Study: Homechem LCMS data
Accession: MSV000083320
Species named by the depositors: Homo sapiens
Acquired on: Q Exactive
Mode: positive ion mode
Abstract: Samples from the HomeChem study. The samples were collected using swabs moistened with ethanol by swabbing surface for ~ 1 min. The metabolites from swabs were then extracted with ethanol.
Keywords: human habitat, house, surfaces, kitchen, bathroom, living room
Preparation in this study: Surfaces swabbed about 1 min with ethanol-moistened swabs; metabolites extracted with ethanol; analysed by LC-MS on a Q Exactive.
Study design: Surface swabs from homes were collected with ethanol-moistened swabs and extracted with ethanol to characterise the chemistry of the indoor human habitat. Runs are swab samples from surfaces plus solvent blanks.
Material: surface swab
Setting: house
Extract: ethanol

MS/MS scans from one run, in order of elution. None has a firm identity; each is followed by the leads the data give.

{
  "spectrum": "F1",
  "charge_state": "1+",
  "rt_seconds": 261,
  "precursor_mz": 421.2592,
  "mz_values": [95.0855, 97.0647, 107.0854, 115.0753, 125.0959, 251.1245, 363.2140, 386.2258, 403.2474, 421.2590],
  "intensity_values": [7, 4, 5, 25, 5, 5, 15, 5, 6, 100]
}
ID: Tentative composition C24H37O6+. This ion alone may not settle the call.

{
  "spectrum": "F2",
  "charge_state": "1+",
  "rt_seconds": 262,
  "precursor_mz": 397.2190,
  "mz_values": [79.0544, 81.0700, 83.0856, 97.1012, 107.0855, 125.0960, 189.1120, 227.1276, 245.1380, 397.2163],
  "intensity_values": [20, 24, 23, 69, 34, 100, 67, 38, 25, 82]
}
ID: Tentative formulas, best first: C19H34NaO7+ (score 0.29, explains 100%). Low-mass fragments fit 125.0960 C8H13O+, 107.0855 C8H11+, 97.1012 C7H13+, 83.0856 C6H11+, 81.0700 C6H9+.

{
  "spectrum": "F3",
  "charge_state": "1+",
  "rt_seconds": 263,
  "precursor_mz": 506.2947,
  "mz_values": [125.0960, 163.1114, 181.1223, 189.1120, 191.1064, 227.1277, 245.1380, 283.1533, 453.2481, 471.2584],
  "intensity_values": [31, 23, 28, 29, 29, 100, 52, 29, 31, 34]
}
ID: Tentative composition C24H44NO10+.

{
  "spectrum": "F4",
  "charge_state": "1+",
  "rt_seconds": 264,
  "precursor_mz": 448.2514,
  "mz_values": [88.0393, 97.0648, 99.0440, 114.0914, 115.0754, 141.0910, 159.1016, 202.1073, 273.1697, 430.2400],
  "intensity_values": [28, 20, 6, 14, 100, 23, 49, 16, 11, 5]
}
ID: Tentative formulas, best first: C25H38NO4S+ (score 0.78, explains 92%); C19H39NNaO9+ (score 0.17, explains 95%). If right, neutral C25H37NO4S, [M+H]+. Low-mass fragments fit 159.1016 C8H15O3+, 141.0910 C8H13O2+, 115.0754 C6H11O2+, 97.0648 C6H9O+, 88.0393 C3H6NO2+.

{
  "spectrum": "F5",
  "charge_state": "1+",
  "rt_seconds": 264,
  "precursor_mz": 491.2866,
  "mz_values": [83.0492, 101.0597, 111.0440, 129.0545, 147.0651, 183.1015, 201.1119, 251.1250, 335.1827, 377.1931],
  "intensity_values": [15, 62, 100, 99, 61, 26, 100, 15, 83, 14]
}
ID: [M+H]+ of C24H42O10; best candidate, uncertain: O=C(CCCCC(=O)OCCCCOC(=O)CCCCC(=O)OCCCCO)OCCCCO. This scan alone may not settle the call.
Possible structures for C24H42O10 [M+H]+ (probability): O=C(CCCCC(=O)OCCCCOC(=O)CCCCC(=O)OCCCCO)OCCCCO 56%; not listed 44%

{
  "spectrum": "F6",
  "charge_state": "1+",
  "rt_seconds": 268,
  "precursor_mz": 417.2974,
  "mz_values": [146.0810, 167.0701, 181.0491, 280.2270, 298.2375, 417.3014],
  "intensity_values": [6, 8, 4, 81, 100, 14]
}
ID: Tentative formulas, best first: C21H41N2O6+ (score 0.19, explains 100%). Low-mass fragments fit 146.0810 C6H12NO3+.

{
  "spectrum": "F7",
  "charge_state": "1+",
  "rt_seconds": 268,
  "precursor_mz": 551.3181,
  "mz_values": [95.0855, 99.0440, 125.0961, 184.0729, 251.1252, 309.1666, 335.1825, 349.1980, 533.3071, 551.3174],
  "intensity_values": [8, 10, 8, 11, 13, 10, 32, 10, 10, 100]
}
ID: Mass differences fit H2O to 533.3071. Low-mass fragments fit 125.0961 C8H13O+, 99.0440 C5H7O2+, 95.0855 C7H11+.

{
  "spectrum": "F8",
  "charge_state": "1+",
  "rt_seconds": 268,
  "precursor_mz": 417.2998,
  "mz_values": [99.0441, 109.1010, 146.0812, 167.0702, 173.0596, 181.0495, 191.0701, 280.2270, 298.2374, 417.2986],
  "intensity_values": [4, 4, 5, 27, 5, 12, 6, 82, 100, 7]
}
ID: Tentative composition C26H41O4+. The call may need more than this one scan. Some main peaks are unassigned, so the spectrum may be mixed.

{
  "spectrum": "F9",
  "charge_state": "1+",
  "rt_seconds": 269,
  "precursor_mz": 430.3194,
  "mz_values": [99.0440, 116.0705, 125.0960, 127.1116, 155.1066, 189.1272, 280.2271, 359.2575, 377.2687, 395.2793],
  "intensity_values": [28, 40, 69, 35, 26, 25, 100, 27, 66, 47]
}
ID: Low-mass fragments fit 155.1066 C9H15O2+, 127.1116 C8H15O+, 125.0960 C8H13O+, 116.0705 C5H10NO2+, 99.0440 C5H7O2+.

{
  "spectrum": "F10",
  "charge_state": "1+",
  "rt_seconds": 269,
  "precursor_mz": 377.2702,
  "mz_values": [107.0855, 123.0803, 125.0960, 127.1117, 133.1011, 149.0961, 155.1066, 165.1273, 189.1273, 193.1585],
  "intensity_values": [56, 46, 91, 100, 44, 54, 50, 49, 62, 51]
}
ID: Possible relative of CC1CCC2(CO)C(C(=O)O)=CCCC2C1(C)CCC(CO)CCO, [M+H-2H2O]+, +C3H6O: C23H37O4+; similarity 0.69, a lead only. Tentative formulas, best first: C23H37O4+ (score 0.82, explains 100%); C20H41O4S+ (score 0.10, explains 95%). Low-mass fragments fit 155.1066 C9H15O2+, 149.0961 C10H13O+, 127.1117 C8H15O+, 125.0960 C8H13O+, 107.0855 C8H11+.

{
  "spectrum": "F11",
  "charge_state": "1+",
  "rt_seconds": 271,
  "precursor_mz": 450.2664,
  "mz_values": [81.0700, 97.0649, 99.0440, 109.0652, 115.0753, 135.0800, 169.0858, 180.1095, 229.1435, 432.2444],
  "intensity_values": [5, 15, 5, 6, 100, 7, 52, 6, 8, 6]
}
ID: Low-mass fragments fit 115.0753 C6H11O2+, 109.0652 C7H9O+, 99.0440 C5H7O2+, 97.0649 C6H9O+, 81.0700 C6H9+.

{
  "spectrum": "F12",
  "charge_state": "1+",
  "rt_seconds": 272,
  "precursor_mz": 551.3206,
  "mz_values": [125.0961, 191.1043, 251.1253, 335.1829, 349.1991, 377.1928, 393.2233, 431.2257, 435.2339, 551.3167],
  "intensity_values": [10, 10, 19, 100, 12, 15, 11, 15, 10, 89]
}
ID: Tentative composition C28H48NaO9+. This scan alone may not settle the call.

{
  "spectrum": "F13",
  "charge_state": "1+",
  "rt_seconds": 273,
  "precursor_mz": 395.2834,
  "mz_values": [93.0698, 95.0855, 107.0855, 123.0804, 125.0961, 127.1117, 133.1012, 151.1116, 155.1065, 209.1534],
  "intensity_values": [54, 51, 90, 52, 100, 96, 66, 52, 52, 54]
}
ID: Tentative formulas, best first: C20H43O5S+ (score 0.22, explains 100%). Low-mass fragments fit 133.1012 C10H13+, 127.1117 C8H15O+, 125.0961 C8H13O+, 107.0855 C8H11+, 93.0698 C7H9+.

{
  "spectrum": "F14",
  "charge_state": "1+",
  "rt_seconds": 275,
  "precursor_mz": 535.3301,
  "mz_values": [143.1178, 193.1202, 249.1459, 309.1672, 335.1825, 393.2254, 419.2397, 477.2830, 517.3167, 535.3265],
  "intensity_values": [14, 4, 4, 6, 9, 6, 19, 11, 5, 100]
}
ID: Low-mass fragments fit 143.1178 C7H15N2O+.

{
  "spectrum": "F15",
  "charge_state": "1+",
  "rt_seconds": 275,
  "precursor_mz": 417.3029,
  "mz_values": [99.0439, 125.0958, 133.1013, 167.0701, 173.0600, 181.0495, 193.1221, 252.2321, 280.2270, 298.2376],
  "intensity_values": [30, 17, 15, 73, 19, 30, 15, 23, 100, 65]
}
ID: Low-mass fragments fit 133.1013 C10H13+, 99.0439 C5H7O2+.

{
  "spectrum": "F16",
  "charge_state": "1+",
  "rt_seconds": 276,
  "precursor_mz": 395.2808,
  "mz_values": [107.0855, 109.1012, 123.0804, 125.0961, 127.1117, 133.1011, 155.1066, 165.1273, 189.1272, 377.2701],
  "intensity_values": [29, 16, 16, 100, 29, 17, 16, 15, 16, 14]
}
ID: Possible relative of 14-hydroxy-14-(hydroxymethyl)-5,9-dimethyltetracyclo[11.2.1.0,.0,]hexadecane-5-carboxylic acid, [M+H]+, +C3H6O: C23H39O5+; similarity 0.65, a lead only. Tentative formulas, best first: C23H39O5+ (score 0.76, explains 100%). Assuming C23H39O5+: assigned ions: 133.1011 C10H13+, 127.1117 C8H15O+, 125.0961 C8H13O+, 107.0855 C8H11+. Mass differences fit H2O to 377.2701.

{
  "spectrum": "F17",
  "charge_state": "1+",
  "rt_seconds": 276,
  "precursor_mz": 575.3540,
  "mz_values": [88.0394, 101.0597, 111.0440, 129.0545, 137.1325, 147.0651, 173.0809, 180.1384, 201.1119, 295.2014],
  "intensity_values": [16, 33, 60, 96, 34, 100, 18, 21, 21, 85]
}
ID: Peaks explained: 147.0651 C6H11O4+, 129.0545 C6H9O3+. Tentative composition C28H51N2O10+.

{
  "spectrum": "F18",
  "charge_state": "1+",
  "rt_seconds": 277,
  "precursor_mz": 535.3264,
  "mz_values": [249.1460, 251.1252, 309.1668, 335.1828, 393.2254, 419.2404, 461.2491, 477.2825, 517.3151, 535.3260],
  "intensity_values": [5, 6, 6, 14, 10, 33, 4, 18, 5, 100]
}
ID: Mass differences fit H2O to 517.3151.

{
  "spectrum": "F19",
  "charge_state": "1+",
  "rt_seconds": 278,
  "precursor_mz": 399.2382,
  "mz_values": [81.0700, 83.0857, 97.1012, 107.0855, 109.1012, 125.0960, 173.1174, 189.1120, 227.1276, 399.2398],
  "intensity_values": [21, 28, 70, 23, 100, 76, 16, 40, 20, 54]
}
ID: Likely formula C21H34O7 ([M+H]+, ion C21H35O7+).

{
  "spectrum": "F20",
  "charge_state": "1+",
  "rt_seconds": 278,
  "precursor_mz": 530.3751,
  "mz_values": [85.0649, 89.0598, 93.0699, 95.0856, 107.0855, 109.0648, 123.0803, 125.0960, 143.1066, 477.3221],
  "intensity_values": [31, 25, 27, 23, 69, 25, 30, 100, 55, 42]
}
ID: Low-mass fragments fit 143.1066 C8H15O2+, 125.0960 C8H13O+, 123.0803 C8H11O+, 107.0855 C8H11+, 85.0649 C5H9O+.

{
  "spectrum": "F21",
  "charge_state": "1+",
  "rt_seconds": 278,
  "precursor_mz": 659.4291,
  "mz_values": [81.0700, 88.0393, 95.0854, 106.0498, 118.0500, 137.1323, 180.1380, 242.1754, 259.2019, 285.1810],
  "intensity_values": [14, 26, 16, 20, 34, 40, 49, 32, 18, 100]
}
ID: Low-mass fragments fit 137.1323 C10H17+, 118.0500 C4H8NO3+, 106.0498 C3H8NO3+, 95.0854 C7H11+, 88.0393 C3H6NO2+.

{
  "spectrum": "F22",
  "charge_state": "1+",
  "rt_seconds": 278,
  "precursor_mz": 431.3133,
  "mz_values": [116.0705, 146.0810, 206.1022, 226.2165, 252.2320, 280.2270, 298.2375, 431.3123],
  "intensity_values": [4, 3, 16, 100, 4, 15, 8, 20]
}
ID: Assigned ions: 298.2375 C17H32NO3+, 280.2270 C17H30NO2+, 226.2165 C14H28NO+, 206.1022 C8H16NO5+. Likely formula C22H42N2O6 ([M+H]+, ion C22H43N2O6+).
Possible structures for C22H42N2O6 [M+H]+ (probability): CCCCCCCCCCCC(=O)NCCN(CCOCCC(=O)O)CCC(=O)O 50%; not listed 50%

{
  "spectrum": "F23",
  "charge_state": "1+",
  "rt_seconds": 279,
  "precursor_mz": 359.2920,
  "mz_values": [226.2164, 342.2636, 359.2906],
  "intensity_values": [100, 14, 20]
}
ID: Likely formula C19H38N2O4 ([M+H]+, ion C19H39N2O4+).
Possible structures for C19H38N2O4 [M+H]+ (probability): CCCCCCCCCCCC(=O)NCCN(CCO)CCC(=O)O 15%; not listed 85%

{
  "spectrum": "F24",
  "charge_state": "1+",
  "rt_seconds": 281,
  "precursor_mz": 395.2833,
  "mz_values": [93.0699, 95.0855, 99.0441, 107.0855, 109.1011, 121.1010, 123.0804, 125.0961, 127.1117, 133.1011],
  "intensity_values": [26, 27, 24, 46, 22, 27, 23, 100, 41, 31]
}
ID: Tentative formulas, best first: C20H43O5S+ (score 0.26, explains 100%). Low-mass fragments fit 133.1011 C10H13+, 127.1117 C8H15O+, 125.0961 C8H13O+, 107.0855 C8H11+, 95.0855 C7H11+.

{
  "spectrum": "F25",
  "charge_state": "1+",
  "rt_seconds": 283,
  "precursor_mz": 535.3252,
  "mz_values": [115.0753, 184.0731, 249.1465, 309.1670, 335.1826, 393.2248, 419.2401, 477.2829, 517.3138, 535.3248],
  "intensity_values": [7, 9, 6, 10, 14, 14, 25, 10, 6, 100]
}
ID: Mass differences fit H2O to 517.3138. Low-mass fragments fit 115.0753 C6H11O2+.

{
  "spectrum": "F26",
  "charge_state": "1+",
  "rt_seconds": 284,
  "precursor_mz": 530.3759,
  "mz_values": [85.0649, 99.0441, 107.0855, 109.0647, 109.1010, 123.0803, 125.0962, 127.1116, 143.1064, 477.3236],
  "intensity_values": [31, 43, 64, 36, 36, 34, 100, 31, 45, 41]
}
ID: Tentative formulas, best first: C32H53NO3P+ (score 0.70, explains 94%). If right, neutral C32H52NO3P, [M+H]+. Low-mass fragments fit 125.0962 C8H13O+, 109.1010 C8H13+, 109.0647 C7H9O+, 107.0855 C8H11+, 99.0441 C5H7O2+.

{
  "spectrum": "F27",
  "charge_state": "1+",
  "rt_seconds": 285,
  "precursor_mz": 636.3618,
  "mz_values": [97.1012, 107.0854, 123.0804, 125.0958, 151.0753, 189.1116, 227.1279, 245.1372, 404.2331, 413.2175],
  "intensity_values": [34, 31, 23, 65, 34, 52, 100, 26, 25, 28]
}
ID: Tentative composition C30H54NO13+.

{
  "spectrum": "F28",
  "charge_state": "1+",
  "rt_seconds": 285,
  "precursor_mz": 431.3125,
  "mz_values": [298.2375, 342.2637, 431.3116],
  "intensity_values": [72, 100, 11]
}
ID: Likely formula C22H42N2O6 ([M+H]+, ion C22H43N2O6+). This scan alone may not settle the call.
Possible structures for C22H42N2O6 [M+H]+ (probability): CCCCCCCCCCCC(=O)NCCN(CCOCCC(=O)O)CCC(=O)O 36%; not listed 64%

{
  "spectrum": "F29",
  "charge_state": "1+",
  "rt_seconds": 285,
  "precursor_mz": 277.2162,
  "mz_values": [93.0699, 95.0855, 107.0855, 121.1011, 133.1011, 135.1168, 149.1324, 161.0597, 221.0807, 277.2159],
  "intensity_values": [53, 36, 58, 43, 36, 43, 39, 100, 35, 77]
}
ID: Ion formula C18H29O2+; adduct and structure open.

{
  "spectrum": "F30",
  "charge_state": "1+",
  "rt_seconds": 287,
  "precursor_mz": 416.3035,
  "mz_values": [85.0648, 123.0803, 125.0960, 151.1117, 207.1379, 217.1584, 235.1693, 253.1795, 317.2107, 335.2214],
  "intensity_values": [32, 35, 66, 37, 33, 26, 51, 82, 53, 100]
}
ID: Low-mass fragments fit 151.1117 C10H15O+, 125.0960 C8H13O+, 123.0803 C8H11O+, 85.0648 C5H9O+.

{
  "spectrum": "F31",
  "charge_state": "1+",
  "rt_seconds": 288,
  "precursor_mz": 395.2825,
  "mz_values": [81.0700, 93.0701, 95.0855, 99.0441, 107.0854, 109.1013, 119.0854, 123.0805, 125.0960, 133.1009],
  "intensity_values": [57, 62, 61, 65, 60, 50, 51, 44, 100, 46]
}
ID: Tentative formulas, best first: C20H43O5S+ (score 0.36, explains 100%). Low-mass fragments fit 125.0960 C8H13O+, 107.0854 C8H11+, 99.0441 C5H7O2+, 95.0855 C7H11+, 93.0701 C7H9+.

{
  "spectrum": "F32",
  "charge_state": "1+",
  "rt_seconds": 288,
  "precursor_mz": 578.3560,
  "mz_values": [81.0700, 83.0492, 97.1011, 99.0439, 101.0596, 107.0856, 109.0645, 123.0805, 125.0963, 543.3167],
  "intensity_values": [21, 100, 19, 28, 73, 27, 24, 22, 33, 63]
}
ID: Fragments: 543.3167 C28H47O10+, 125.0963 C8H13O+, 101.0596 C5H9O2+, 83.0492 C5H7O+. Tentative composition C28H52NO11+.

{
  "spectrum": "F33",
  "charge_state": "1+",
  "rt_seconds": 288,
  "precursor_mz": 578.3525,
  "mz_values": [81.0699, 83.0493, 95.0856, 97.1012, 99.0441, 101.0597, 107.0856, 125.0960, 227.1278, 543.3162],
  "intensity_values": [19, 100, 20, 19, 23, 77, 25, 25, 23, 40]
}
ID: Tentative composition C28H52NO11+.

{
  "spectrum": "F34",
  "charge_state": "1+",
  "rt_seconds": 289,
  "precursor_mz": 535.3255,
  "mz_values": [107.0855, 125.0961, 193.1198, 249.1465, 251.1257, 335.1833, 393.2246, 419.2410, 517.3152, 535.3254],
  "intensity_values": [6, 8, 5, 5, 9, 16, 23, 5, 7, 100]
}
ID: Tentative composition C30H47O8+. This scan alone may not settle the call.
Possible structures for C30H46O8 [M+H]+ (probability): Cucurbitacin H, CC1(C)C(=O)C(O)CC2C1=CCC1C2(C)C(=O)CC2(C)C(C(C)(O)C(=O)CC(O)C(C)(C)O)C(O)CC12C 11%; CC(C)(O)C(O)CC(=O)C(C)(O)C1C(O)CC2(C)C3CC=C4C(CC(=O)C(O)C4(C)C)C3(C)C(=O)CC12C 9%; C=C1CC(O)C(CCC2CCC3(OC2)OC2(O)CCC3(C)OC2(C)C)C(C)(C)C1CC=C1C(=O)COC1O 3%; not listed 77%
